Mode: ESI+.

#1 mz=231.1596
101.0033 16
101.0217 100 C4H5O3+
119.0087 5
119.0395 9
157.0879 41
175.0627 6
175.0941 19 C8H15O4+ (piece *OC(=O)CCC(=O)OCCCC)
181.0992 15
213.1458 15 C12H21O3+ loss of H2O
Result: [M+H]+ of C12H22O4, probably Dibutyl succinate, CCCCOC(=O)CCC(=O)OCCCC. This scan alone may not settle the call. Elutes at 5.7 min.
Structure candidates for C12H22O4 [M+H]+, most likely first: 77% Dibutyl succinate, CCCCOC(=O)CCC(=O)OCCCC | 23% not listed

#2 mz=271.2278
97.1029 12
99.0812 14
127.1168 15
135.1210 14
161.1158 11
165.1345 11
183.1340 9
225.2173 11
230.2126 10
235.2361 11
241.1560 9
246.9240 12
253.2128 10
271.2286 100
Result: Best ion formula, uncertain: C16H31O3+. This scan alone may not settle the call. Elutes at 6.0 min.

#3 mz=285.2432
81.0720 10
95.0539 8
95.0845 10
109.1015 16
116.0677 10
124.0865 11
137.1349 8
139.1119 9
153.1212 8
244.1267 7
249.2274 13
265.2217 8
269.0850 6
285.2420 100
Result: Best ion formula, uncertain: C17H33O3+. Elutes at 6.2 min.

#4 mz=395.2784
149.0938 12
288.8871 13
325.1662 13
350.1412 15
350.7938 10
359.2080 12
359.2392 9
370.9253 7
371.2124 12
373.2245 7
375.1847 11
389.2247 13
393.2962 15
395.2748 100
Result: Best ion formula, uncertain: C21H40NaO5+. This ion alone may not settle the call. Elutes at 6.2 min.

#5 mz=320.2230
120.0784 27
149.0994 10
155.1395 8
166.0652 34 C12H8N+
166.0879 100 C9H12NO2+
221.1233 11
320.2227 20 precursor
Result: C19H30NO3+; most likely C19H29NO3 as [M+H]+. No structure assigned. This scan alone may not settle the call. Elutes at 5.8 min.
Structure candidates for C19H29NO3 [M+H]+, most likely first: 14% Phe-C10:0, CCCCCCCCCC(=O)NC(Cc1ccccc1)C(=O)O | 7% 2-(3,7-dimethyloctanoylamino)-3-phenylpropanoic acid, CC(C)CCCC(C)CC(=O)NC(Cc1ccccc1)C(=O)O | 79% not listed

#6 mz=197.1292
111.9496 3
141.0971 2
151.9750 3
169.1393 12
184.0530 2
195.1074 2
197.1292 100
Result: The ion is C10H17N2O2+. This scan alone may not settle the call. Elutes at 5.6 min.

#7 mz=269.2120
85.1014 14 C6H13+
95.0882 15
97.1017 14 C7H13+
112.1171 8
125.0921 15
135.1134 12
137.0925 6
195.1429 22
205.2033 14
227.1154 11
250.2202 10
251.2011 100 C16H27O2+ loss of H2O
252.1987 11
269.2132 38 precursor
Result: Best ion formula, uncertain: C16H29O3+. This scan alone may not settle the call. Elutes at 5.6 min.

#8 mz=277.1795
95.0385 6
115.1146 6
130.0611 7
137.0627 16
165.0568 27
167.0819 5
193.1232 30 C12H17O2+ loss of C5H8O
199.1718 5
221.1187 76 C13H17O3+ loss of C4H8
222.1195 13
233.1306 6
234.1358 7
259.1532 6
277.1780 100 precursor
Result: Best ion formula, uncertain: C17H25O3+. This scan alone may not settle the call. Elutes at 5.7 min.

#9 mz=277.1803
169.0978 5
175.1107 5 C12H15O+
175.1457 5
177.0930 5
178.1383 4
179.1066 11 C11H15O2+ loss of C6H10O
183.1200 5
201.1317 7
214.1860 6
221.1092 5
235.1710 39 C15H23O2+ loss of C2H2O
236.1683 7
237.1826 5
277.1800 100 precursor
Result: C17H25O3+; most likely C17H24O3 as [M+H]+. No structure assigned. This scan alone may not settle the call. Elutes at 6.1 min.
Structure candidates for C17H24O3 [M+H]+, most likely first: 7% (2,6-ditert-butyl-4-formylphenyl) acetate, CC(=O)Oc1c(C(C)(C)C)cc(C=O)cc1C(C)(C)C | 5% 1-(3,5-ditert-butyl-4-hydroxyphenyl)propane-1,2-dione, CC(=O)C(=O)c1cc(C(C)(C)C)c(O)c(C(C)(C)C)c1 | 88% not listed

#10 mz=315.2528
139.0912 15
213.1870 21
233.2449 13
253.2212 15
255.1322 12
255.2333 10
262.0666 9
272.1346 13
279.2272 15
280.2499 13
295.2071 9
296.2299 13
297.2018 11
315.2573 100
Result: Precursor loses C2H4O2 to 255.2333. Formula: undetermined. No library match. Elutes at 6.1 min.

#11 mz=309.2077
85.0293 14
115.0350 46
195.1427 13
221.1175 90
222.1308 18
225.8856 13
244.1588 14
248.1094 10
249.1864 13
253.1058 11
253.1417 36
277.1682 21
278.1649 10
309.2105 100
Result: Precursor loses CH5N to 278.1649, C2H4O2 to 249.1864. Fragments with one fitting formula: 85.0293 C4H5O2+. Formula: undetermined. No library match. Elutes at 5.9 min.

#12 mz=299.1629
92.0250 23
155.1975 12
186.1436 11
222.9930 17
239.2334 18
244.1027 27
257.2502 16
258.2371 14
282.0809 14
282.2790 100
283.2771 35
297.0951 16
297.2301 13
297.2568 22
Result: Best ion formula, uncertain: C17H24NaO3+. This ion alone may not settle the call. Elutes at 5.7 min.

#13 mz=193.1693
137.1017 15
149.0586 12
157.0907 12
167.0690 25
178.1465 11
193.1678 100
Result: Best ion formula, uncertain: C12H21N2+. This scan alone may not settle the call. Elutes at 5.4 min.

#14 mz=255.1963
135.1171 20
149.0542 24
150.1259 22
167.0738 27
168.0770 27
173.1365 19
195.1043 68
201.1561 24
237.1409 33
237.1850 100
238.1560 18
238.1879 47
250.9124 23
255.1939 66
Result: Best ion formula, uncertain: C15H27O3+. This scan alone may not settle the call. Some main peaks are unassigned, so the spectrum may be mixed. Elutes at 5.2 min.

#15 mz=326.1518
132.1066 6
167.0589 17 C11H7N2+
185.0726 24 C11H9N2O+
185.1595 7
212.0855 10
213.0707 13 C17H9+
224.0883 6
245.0981 6
262.1319 7 C17H16N3+ loss of CH2O2 + H2O
269.1670 6
280.1447 65 C17H18N3O+ loss of CH2O2
281.1447 6
282.2125 6
326.1496 100 precursor
Result: C18H20N3O3+; most likely C18H19N3O3 as [M+H]+. No structure assigned. This scan alone may not settle the call. Elutes at 5.3 min.

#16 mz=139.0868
121.0764 18 C7H9N2+ loss of H2O
122.0630 8
139.0873 100 precursor
Result: C7H11N2O+; most likely C7H10N2O as [M+H]+. No structure assigned. This scan alone may not settle the call. Elutes at 5.9 min.

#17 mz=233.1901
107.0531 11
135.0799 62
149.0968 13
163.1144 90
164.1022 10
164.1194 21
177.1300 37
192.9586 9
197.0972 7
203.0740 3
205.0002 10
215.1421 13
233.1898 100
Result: The ion is C16H25O+. This scan alone may not settle the call. Elutes at 6.2 min.

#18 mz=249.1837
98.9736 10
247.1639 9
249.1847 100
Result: Best ion formula, uncertain: C14H26NaO2+. This ion alone may not settle the call. Elutes at 5.5 min.

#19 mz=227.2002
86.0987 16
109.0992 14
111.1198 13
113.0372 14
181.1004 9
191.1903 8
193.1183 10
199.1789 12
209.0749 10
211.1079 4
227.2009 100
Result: Best ion formula, uncertain: C14H27O2+. This scan alone may not settle the call. Elutes at 5.5 min.

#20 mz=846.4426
119.0866 39 C9H11+
135.0840 6
281.1278 7
415.2136 100
416.2216 24 C27H30NO3+
432.1775 8
432.2373 29 C24H34NO6+
437.1533 12 C32H21O2+
437.1887 16 C33H25O+
438.1847 6 C32H24NO+
522.0614 7 C25H16NO12+
526.2934 5 C34H40NO4+
570.2149 6 C33H32NO8+
808.0053 21
Result: Best ion formula, uncertain: C48H64NO12+. This ion alone may not settle the call. Elutes at 5.2 min.

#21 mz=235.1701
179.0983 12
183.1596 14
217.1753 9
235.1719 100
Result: The ion is C15H23O2+. This scan alone may not settle the call. Elutes at 5.9 min.

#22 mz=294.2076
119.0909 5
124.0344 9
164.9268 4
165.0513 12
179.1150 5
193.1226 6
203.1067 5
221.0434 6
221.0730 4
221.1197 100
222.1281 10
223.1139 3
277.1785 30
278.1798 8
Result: The ion is C17H28NO3+. This scan alone may not settle the call. Some main peaks are unassigned, so the spectrum may be mixed. Elutes at 5.7 min.

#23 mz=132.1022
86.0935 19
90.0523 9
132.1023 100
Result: The ion is C6H14NO2+. This scan alone may not settle the call. Elutes at 5.4 min.

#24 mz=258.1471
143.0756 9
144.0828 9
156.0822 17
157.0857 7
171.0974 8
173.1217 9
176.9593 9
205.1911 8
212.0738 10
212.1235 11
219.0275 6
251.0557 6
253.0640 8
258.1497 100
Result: Best ion formula, uncertain: C16H20NO2+. This scan alone may not settle the call. Elutes at 5.4 min.

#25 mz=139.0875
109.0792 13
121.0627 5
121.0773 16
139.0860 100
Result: The ion is C7H11N2O+. This scan alone may not settle the call. Elutes at 5.3 min.

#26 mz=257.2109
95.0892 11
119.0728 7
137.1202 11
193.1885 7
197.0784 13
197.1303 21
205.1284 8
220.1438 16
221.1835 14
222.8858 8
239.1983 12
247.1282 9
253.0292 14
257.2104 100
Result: Best ion formula, uncertain: C15H29O3+. This scan alone may not settle the call. Elutes at 5.5 min.

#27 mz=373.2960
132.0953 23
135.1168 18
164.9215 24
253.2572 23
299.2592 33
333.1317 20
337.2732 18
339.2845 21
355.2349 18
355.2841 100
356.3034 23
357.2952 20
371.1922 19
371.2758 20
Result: Best ion formula, uncertain: C21H41O5+. This scan alone may not settle the call. Elutes at 6.2 min.

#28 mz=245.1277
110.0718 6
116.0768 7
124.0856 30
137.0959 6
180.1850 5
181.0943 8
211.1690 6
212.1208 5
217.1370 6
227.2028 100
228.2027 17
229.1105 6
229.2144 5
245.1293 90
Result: Best ion formula, uncertain: C14H17N2O2+. This scan alone may not settle the call. Some main peaks are unassigned, so the spectrum may be mixed. Elutes at 5.5 min.

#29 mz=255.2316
99.1168 15 C7H15+
101.0624 17
123.0820 19 C8H11O+
130.0902 17
136.1186 13
139.1129 18 C9H15O+
143.0571 16
143.1131 29
154.1326 20
163.1494 17
164.1549 25
195.1681 19
219.2110 18 C16H27+ loss of 2 H2O
237.2197 100 C16H29O+ loss of H2O
Result: C16H31O2+; most likely C16H30O2 as [M+H]+. No structure assigned. Elutes at 5.8 min.

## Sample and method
Organism or sample type: Staphylococcus hominis
MS platform: maXis
Run details: setting: healthy human skin isolate; material: bacterial culture supernatant extract; medium: Tryptic Soy Broth; extract: methanol
Data set: Staphylococcus healthy skin isolates
